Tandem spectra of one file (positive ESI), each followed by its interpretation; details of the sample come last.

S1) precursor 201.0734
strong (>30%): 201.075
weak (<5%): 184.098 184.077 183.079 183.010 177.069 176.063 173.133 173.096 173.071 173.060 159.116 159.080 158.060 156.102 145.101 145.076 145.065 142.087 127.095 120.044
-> No formula scored well. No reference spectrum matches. RT = 2.0 min

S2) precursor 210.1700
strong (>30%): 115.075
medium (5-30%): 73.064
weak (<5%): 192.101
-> Ion formula probably C9H24NO4+. This ion alone may not settle the call. Estimated probability 0.80. RT = 2.0 min.
Peak assignments: 73.064 C4H9O+; 115.075 C6H11O2+ (C3H13NO2 lost)

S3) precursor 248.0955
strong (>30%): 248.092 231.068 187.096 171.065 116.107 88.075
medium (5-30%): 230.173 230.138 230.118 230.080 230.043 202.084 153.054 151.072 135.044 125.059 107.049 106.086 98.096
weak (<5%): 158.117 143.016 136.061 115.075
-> Ion formula probably C10H18NO4S+. Estimated probability 0.77. RT = 2.0 min.
Peak assignments: 107.049 C7H7O+; 115.075 C6H11O2+; 125.059 C7H9O2+; 135.044 C8H7O2+; 143.016 C6H7O2S+; 153.054 C8H9O3+ (C2H9NOS lost); 158.117 C8H16NO2+ (C2H2O2S lost); 171.065 C8H11O4+ (C2H7NS lost); 187.096 C9H15O4+ (CH3NS lost); 231.068 C10H15O4S+ (NH3 lost); 248.092 C10H18NO4S+ (precursor)

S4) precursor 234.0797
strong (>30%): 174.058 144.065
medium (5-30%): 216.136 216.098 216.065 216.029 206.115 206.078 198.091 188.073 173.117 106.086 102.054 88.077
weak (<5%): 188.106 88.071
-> Ion formula probably C9H16NO4S+. Class: Carboxylic acids and derivatives. Estimated probability 0.81. RT = 2.1 min.
Peak assignments: 102.054 C4H8NO2+; 106.086 C4H12NO2+; 144.065 C6H10NO3+ (C3H6OS lost); 174.058 C7H12NO2S+ (C2H4O2 lost); 188.073 C8H14NO2S+ (CH2O2 lost)
Ranked candidates for C9H15NO4S [M+H]+: 0.10 2-(diacetylamino)-4-methylsulfanylbutanoic acid, CSCCC(C(=O)O)N(C(C)=O)C(C)=O; 0.90 none of these

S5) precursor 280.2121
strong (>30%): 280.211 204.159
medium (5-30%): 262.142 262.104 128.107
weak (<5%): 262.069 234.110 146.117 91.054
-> C13H30NO5+; most likely C13H29NO5 as [M+H]+. No structure assigned. This scan alone may not settle the call. Estimated probability 0.80. RT = 2.1 min.
Peak assignments: 91.054 C7H7+; 128.107 C7H14NO+; 146.117 C7H16NO2+; 204.159 C10H22NO3+ (C3H8O2 lost); 280.211 C13H30NO5+ (precursor)

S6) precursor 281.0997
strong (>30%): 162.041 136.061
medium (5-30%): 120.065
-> [M+H]+ of C10H12N6O4; best candidate, uncertain: 3-hydroxy-2-(7H-purin-6-ylcarbamoylamino)butanoic acid, CC(O)C(NC(=O)Nc1ncnc2nc[nH]c12)C(=O)O. Estimated probability 0.66. RT = 2.1 min.
Peak assignments: 120.065 C4H10NO3+; 136.061 C5H6N5+; 162.041 C6H4N5O+
Ranked candidates for C10H12N6O4 [M+H]+: 0.66 3-hydroxy-2-(7H-purin-6-ylcarbamoylamino)butanoic acid, CC(O)C(NC(=O)Nc1ncnc2nc[nH]c12)C(=O)O; 0.34 none of these

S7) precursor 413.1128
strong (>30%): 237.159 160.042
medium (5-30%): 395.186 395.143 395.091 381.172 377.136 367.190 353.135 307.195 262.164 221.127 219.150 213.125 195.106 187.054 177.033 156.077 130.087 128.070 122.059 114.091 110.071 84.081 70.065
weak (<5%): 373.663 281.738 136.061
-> Fragments with one fitting formula: 128.070 C6H10NO2+, 114.091 C6H12NO+, 110.071 C5H8N3+, 84.081 C5H10N+. No formula scored well. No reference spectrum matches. RT = 2.1 min

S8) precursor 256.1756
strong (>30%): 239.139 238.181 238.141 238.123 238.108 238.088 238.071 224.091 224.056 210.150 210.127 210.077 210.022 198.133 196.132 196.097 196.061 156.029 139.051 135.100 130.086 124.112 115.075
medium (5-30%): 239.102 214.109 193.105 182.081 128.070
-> Ion formula probably C10H26NO6+. This ion alone may not settle the call. RT = 2.2 min

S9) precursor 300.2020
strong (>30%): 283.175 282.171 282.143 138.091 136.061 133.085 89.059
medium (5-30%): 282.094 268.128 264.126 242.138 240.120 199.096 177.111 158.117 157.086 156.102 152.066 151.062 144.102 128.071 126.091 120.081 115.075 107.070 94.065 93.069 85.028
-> Ion formula probably C12H30NO7+. Estimated probability 0.78. RT = 2.2 min.
Peak assignments: 85.028 C4H5O2+; 89.059 C4H9O2+; 93.069 C7H9+; 107.070 C4H11O3+; 115.075 C6H11O2+; 133.085 C6H13O3+; 156.102 C8H14NO2+; 157.086 C8H13O3+; 158.117 C8H16NO2+; 283.175 C12H27O7+ (NH3 lost)

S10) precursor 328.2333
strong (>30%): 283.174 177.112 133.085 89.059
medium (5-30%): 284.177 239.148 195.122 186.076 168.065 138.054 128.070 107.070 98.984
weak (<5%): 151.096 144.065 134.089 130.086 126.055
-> [M+NH4]+ of C14H30O7; best candidate, uncertain: CCOCCOCCOCCOCCOCCOCCO. Class: Organooxygen compounds. Estimated probability 0.60. RT = 2.3 min.
Peak assignments: 89.059 C4H9O2+; 107.070 C4H11O3+; 133.085 C6H13O3+; 151.096 C6H15O4+; 177.112 C8H17O4+; 195.122 C8H19O5+; 239.148 C10H23O6+ (C4H11NO lost); 283.174 C12H27O7+ (C2H7N lost)
Ranked candidates for C14H30O7 [M+NH4]+: 0.60 CCOCCOCCOCCOCCOCCOCCO; 0.40 none of these

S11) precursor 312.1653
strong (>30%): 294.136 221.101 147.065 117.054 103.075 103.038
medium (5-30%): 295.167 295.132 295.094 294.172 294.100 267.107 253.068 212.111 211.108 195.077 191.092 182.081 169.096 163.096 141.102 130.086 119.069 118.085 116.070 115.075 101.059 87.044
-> C12H26NO8+; most likely C12H22O8 as [M+NH4]+. No structure assigned. Estimated probability 0.72. RT = 2.3 min.
Peak assignments: 87.044 C4H7O2+; 101.059 C5H9O2+; 103.038 C4H7O3+; 103.075 C5H11O2+; 115.075 C6H11O2+; 117.054 C5H9O3+; 119.069 C5H11O3+; 147.065 C6H11O4+; 163.096 C7H15O4+; 182.081 C9H12NO3+; 221.101 C9H17O6+ (C3H9NO2 lost); 267.107 C10H19O8+ (C2H7N lost)
Ranked candidates for C12H22O8 [M+NH4]+: 0.07 CCOC(=O)COCCOCCOCCOCC(=O)O; 0.03 COC(=O)CCOCCOCCOCCOCC(=O)O; 0.90 none of these

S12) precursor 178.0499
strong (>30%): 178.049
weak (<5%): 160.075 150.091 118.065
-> Ion formula probably C9H8NO3+. May be an in-source fragment. RT = 2.3 min

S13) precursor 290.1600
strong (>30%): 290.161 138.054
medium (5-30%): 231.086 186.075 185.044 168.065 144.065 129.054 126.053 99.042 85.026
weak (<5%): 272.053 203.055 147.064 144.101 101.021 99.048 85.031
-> Losses from the precursor: C3H9N to 231.086. Fragments with one fitting formula: 147.064 C6H11O4+, 144.101 C7H14NO2+, 144.065 C6H10NO3+, 129.054 C6H9O3+. No formula scored well. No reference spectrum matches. RT = 2.3 min

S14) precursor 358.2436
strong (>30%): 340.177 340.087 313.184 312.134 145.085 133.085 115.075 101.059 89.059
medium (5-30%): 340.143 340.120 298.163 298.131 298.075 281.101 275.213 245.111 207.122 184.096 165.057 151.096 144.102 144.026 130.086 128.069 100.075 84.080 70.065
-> Ion formula probably C15H36NO8+. This scan alone may not settle the call. Estimated probability 0.83. RT = 2.4 min.
Peak assignments: 89.059 C4H9O2+; 101.059 C5H9O2+; 115.075 C6H11O2+; 133.085 C6H13O3+; 145.085 C7H13O3+; 151.096 C6H15O4+; 184.096 C9H14NO3+; 313.184 C13H29O8+ (C2H7N lost)

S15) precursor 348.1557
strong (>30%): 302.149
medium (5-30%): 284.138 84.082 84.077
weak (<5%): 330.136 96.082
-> Losses from the precursor: CH2O2 to 302.149, CH2O2 + H2O to 284.138. Formula candidates: C17H22N3O5+ (score 0.95, explains 48%). Top candidate: [M+H]+ of C17H21N3O5. If C17H22N3O5+: main product ions: 302.149 C16H20N3O3+, 284.138 C16H18N3O2+. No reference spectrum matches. RT = 2.4 min

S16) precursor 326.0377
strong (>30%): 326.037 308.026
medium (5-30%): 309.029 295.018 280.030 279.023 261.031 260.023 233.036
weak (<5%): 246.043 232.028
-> Likely Urothion, CSc1c(C(O)CO)sc2nc3nc(N)[nH]c(=O)c3nc12 (C11H11N5O3S2, [M+H]+). Class: Pteridines and derivatives. Estimated probability 0.77. RT = 2.4 min.
Peak assignments: 232.028 C9H6N5OS+ (C2H6O2S lost); 233.036 C9H7N5OS+•; 246.043 C10H8N5OS+ (CH4O2S lost); 260.023 C10H6N5O2S+ (CH6OS lost); 261.031 C10H7N5O2S+•; 280.030 C10H10N5OS2+ (CH2O2 lost); 295.018 C10H9N5O2S2+•; 308.026 C11H10N5O2S2+ (H2O lost); 326.037 C11H12N5O3S2+ (precursor)
Ranked candidates for C11H11N5O3S2 [M+H]+: 0.77 Urothion, CSc1c(C(O)CO)sc2nc3nc(N)[nH]c(=O)c3nc12; 0.23 none of these

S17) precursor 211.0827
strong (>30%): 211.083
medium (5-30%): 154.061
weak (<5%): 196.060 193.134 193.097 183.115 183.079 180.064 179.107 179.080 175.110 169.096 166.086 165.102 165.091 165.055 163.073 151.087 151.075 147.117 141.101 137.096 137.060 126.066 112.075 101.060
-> C8H11N4O3+; most likely C8H10N4O3 as [M+H]+. No structure assigned. RT = 2.4 min

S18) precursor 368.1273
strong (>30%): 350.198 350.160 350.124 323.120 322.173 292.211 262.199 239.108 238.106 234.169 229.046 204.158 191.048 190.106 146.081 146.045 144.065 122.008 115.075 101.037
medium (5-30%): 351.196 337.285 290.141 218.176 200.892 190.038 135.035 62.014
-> Ion formula C16H22N3O5S+; adduct and structure open. This scan alone may not settle the call. RT = 2.5 min

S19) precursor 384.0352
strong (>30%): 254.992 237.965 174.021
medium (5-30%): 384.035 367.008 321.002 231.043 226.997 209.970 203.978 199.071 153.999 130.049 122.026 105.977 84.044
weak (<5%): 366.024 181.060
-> Ion formula probably C11H18N3O6S3+. Estimated probability 0.69. RT = 2.5 min.
Peak assignments: 84.044 C4H6NO+; 122.026 C3H8NO2S+; 130.049 C5H8NO3+; 153.999 C3H8NO2S2+; 174.021 C6H8NO3S+; 181.060 C8H9N2O3+; 199.071 C8H11N2O4+; 203.978 C6H6NO3S2+; 226.997 C5H11N2O2S3+; 231.043 C8H11N2O4S+; 237.965 C6H8NO3S3+; 254.992 C6H11N2O3S3+; 321.002 C10H13N2O4S3+ (CH5NO2 lost); 366.024 C11H16N3O5S3+ (H2O lost); 367.008 C11H15N2O6S3+ (NH3 lost); 384.035 C11H18N3O6S3+ (precursor)
Ranked candidates for C11H19N3O7S3 [M+H-H2O]+: 0.09 NC(CCC(=O)NC(CSSSCC(N)C(=O)O)C(=O)O)C(=O)O (in silico); 0.08 NC(CSSSCC(N)C(=O)NC(CCC(=O)O)C(=O)O)C(=O)O (in silico); 0.83 none of these

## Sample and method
Source given for the study: environmental samples
Acquired on: LTQ Orbitrap Elite
Material: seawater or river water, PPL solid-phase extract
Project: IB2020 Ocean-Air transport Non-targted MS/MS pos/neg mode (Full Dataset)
